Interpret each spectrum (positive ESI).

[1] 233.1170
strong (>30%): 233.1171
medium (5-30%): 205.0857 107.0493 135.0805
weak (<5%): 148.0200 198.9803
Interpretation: C14H17O3+; most likely C14H16O3 as [M+H]+. No structure assigned. Retention 132 s.
Peak assignments: 233.1171 = C14H17O3+ (precursor); 205.0857 = C12H13O3+ loss of C2H4; 135.0805 = C9H11O+ loss of C5H6O2; 107.0493 = C7H7O+
Chance of each structure for C14H16O3 [M+H]+: 0.17 C=CCc1cc(C(C)=O)c(O)c2c1OC(C)C2; 0.10 6-ethoxy-7-methyl-2-propan-2-ylidene-1-benzofuran-3-one, CCOc1ccc2c(c1C)OC(=C(C)C)C2=O; 0.04 C=CCc1c(O)c(C(C)=O)cc2c1OCCC2; 0.69 none of these

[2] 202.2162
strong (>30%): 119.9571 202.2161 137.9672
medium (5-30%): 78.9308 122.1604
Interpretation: Best ion formula, uncertain: C12H28NO+. Some main peaks are unassigned, so the spectrum may be mixed. Retention 131 s.

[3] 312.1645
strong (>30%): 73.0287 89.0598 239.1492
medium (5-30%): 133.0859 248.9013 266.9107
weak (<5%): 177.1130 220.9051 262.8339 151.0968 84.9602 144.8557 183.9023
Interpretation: C12H26NO8+; most likely C12H22O8 as [M+NH4]+. No structure assigned. Retention 119 s.
Peak assignments: 239.1492 = C10H23O6+ loss of C2H3NO2; 177.1130 = C8H17O4+; 133.0859 = C6H13O3+; 89.0598 = C4H9O2+; 73.0287 = C3H5O2+
Chance of each structure for C12H22O8 [M+NH4]+: 0.14 O=COCCOCCOCCOCCOCCOC=O (in silico); 0.07 O=C(O)CCOCCOCCOCCOCCC(=O)O; 0.79 none of these

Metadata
Mass spectrometer: Q Exactive
Study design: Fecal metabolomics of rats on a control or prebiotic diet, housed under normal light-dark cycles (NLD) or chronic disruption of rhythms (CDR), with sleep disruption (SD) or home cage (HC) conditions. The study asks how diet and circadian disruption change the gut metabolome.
Run type: blank
Dataset: ONR Primary - Rat - fecal
Keywords: ONR, Stool, metabolomics, sleep, GNPS
MassIVE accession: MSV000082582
